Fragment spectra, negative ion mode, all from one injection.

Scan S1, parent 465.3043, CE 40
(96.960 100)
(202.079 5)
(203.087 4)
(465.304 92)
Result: Likely cholesterol sulfate, CC(C)CCCC(C)C1CCC2C3CC=C4CC(OS(=O)(=O)O)CCC4(C)C3CCC12C or a close isomer (C27H46O4S, [M-H]-). Likely class: Steroids and steroid derivatives. Confidence 0.90. RT = 0.4 min.
Candidates for C27H46O4S [M-H]-, with the chance of each: cholesterol sulfate, CC(C)CCCC(C)C1CCC2C3CC=C4CC(OS(=O)(=O)O)CCC4(C)C3CCC12C 0.36 | CC(C)CCCC(C)C1CCC2C3CC=C4C(OS(=O)(=O)O)CCCC4(C)C3CCC12C 0.03 | other 0.61
Fragment ions: 96.960: HO4S- | 465.304: C27H45O4S- precursor

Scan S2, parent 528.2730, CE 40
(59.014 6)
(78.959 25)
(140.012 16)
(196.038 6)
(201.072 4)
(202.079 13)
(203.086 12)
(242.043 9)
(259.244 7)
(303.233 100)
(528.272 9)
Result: C26H43NO8P-; most likely C26H44NO8P as [M-H]-. No structure assigned. Likely class: Glycerophospholipids. Confidence 0.86. RT = 0.5 min.
Candidates for C26H44NO8P [M-H]-, with the chance of each: CCCCCC=CCC=CCC=CCC=CCCCC(=O)OC(COC=O)COP(=O)(O)OCCN (in silico) 0.12 | CCCCCC=CCC=CCC=CCC=CCCCC(=O)OCC(COP(=O)(O)OCCN)OC=O (in silico) 0.06 | other 0.82
Fragment ions: 59.014: C2H3O2- | 78.959: O3P- | 140.012: C2H7NO4P- | 196.038: C5H11NO5P- | 242.043: C6H13NO7P- | 259.244: C19H31- | 303.233: C20H31O2- | 528.272: C26H43NO8P- precursor

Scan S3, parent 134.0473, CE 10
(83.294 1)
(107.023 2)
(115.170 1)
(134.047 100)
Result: The ion is C5H4N5-. A better scan would help confirm this. RT = 0.3 min

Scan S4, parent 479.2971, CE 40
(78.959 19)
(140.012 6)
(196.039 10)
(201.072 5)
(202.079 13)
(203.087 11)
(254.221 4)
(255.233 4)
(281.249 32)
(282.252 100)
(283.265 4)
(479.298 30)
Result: The ion is C23H45NO7P-. The selected precursor is its M+1 isotope peak. RT = 0.6 min

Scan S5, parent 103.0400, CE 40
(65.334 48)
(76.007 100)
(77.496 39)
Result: The ion is C4H7O3-. This ion alone may not settle the call. Much of the strong signal is not assigned to this ion. RT = 0.3 min

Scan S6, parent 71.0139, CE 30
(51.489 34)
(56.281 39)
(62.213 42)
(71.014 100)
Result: The ion is C3H3O2-. This ion alone may not settle the call. Much of the strong signal is not assigned to this ion. RT = 0.3 min

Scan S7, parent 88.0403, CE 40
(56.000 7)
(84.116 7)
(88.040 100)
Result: Tentative composition C3H6NO2-. A better scan would help confirm this. RT = 0.5 min

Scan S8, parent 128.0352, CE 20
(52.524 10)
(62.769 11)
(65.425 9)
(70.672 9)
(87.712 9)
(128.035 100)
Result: Tentative composition C5H6NO3-. Possibly formed in the source. RT = 0.5 min

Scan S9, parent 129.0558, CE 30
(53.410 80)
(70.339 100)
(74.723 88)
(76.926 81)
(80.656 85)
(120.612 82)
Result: Tentative composition C6H9O3-. A better scan would help confirm this. Much of the strong signal is not assigned to this ion. RT = 0.3 min

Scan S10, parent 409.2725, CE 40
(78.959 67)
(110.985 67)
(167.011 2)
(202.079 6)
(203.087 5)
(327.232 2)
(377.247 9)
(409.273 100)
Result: Tentatively mlpa(O-16:0), CCCCCCCCCCCCCCCCOCC(O)COP(=O)(O)OC or a related isomer (C20H43O6P, [M-H]-). Likely class: Glycerophospholipids. Confidence 0.51. RT = 0.4 min.
Candidates for C20H43O6P [M-H]-, with the chance of each: mlpa(O-16:0), CCCCCCCCCCCCCCCCOCC(O)COP(=O)(O)OC 0.41 | CCCCCCCCCCCCCCCCOCC(CO)OP(=O)(O)OC (in silico) 0.04 | 2,3-dioctoxypropyl methyl hydrogen phosphate, CCCCCCCCOCC(COP(=O)(O)OC)OCCCCCCCC 0.04 | other 0.51
Fragment ions: 78.959: O3P- | 110.985: CH4O4P- | 377.247: C19H38O5P- (loss of CH4O) | 409.273: C20H42O6P- precursor

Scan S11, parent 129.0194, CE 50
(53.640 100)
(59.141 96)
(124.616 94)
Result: The ion is C5H5O4-. A better scan would help confirm this. Much of the strong signal is not assigned to this ion. RT = 0.5 min

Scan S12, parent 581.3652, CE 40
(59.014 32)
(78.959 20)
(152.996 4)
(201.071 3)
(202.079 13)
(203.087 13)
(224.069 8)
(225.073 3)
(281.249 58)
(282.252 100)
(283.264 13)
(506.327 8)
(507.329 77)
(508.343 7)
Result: The ion is C28H55NO9P-. The selected precursor is its M+1 isotope peak. RT = 0.5 min

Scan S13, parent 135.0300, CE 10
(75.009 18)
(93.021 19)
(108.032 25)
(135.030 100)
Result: The ion is C4H7O5-. The spectrum may be mixed. RT = 0.7 min

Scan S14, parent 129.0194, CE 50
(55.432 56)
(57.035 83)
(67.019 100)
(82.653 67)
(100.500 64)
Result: The ion is C5H5O4-. RT = 0.6 min

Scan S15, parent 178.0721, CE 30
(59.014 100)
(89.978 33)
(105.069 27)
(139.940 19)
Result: C6H12NO5-; most likely C6H13NO5 as [M-H]-. No structure assigned. Confidence 0.88. The spectrum may be mixed. RT = 0.2 min.
Candidates for C6H13NO5 [M-H]-, with the chance of each: Kanosamine, NC(C(O)C=O)C(O)C(O)CO 0.11 | Glucosamine, NC1C(O)OC(CO)C(O)C1O 0.04 | 6-iminohexane-1,2,3,4,5-pentol, N=CC(O)C(O)C(O)C(O)CO 0.03 | other 0.82
Fragment ions: 59.014: C2H3O2-

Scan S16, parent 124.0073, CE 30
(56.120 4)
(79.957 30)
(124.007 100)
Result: C2H6NO3S-; most likely C2H7NO3S as [M-H]-. No structure assigned. A better scan would help confirm this. Confidence 0.91. RT = 0.1 min.
Candidates for C2H7NO3S [M-H]-, with the chance of each: Taurine, NCCS(=O)(=O)O 0.44 | dimethylsulfamic acid, CN(C)S(=O)(=O)O 0.04 | other 0.52

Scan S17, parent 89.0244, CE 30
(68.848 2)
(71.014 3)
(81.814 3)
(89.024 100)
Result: The ion is C3H5O3-. A better scan would help confirm this. RT = 0.2 min

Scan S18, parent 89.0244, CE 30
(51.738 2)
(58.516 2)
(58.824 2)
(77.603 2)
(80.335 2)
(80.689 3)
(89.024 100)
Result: The ion is C3H5O3-. A better scan would help confirm this. RT = 0.1 min

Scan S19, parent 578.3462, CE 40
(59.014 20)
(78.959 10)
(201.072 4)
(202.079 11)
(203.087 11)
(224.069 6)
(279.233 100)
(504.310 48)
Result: Tentative composition C28H53NO9P-. Likely class: Glycerophospholipids. Confidence 0.90. RT = 0.5 min.
Fragment ions: 59.014: C2H3O2- | 78.959: O3P- | 224.069: C7H15NO5P- | 279.233: C18H31O2- | 504.310: C25H47NO7P- (loss of C3H6O2)

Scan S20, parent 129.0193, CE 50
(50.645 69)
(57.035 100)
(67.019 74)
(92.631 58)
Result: The ion is C5H5O4-. Confidence 1.00. The spectrum may be mixed. RT = 0.7 min.
Fragment ions: 57.035: C3H5O- (loss of C2O3) | 67.019: C4H3O- (loss of CH2O3)

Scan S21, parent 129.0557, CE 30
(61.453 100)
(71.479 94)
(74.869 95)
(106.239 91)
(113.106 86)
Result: The ion is C6H9O3-. A better scan would help confirm this. Much of the strong signal is not assigned to this ion. RT = 0.1 min

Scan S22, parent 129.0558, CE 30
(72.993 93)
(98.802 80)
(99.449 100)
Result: The ion is C6H9O3-. A better scan would help confirm this. RT = 0.2 min

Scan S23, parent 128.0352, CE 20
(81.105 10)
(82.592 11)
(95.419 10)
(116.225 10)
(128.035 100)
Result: Tentative composition C5H6NO3-. A better scan would help confirm this. RT = 0.6 min

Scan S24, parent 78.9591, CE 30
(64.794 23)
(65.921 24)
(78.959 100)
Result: The ion is O3P-. Possibly formed in the source. RT = 0.6 min

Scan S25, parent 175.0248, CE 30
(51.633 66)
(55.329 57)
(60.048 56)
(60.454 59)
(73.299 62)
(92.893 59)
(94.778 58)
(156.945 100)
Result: The ion is C6H7O6-. A better scan would help confirm this. Much of the strong signal is not assigned to this ion. RT = 0.7 min

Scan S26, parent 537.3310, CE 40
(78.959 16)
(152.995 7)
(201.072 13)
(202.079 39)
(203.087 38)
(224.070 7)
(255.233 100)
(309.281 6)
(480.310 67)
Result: Ranked ion formulas (unconfirmed): C25H50N2O8P- (92% of fragment height). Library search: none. RT = 0.5 min

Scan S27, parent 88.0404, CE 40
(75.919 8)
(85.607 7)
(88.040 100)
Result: Tentative composition C3H6NO2-. A better scan would help confirm this. RT = 0.3 min

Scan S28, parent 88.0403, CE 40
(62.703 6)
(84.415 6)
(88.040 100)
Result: Tentative composition C3H6NO2-. A better scan would help confirm this. RT = 0.6 min

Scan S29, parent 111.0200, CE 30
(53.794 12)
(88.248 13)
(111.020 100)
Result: Tentative composition C4H3N2O2-. This ion alone may not settle the call. RT = 0.3 min

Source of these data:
MS platform: Thermo Orbitrap Exploris 120
Sample metadata: run type: pooled QC; chromatography: HILIC; Premier ZHILIC column (2.1 × 100 mm, 1.7 μm); material: Colon
Project: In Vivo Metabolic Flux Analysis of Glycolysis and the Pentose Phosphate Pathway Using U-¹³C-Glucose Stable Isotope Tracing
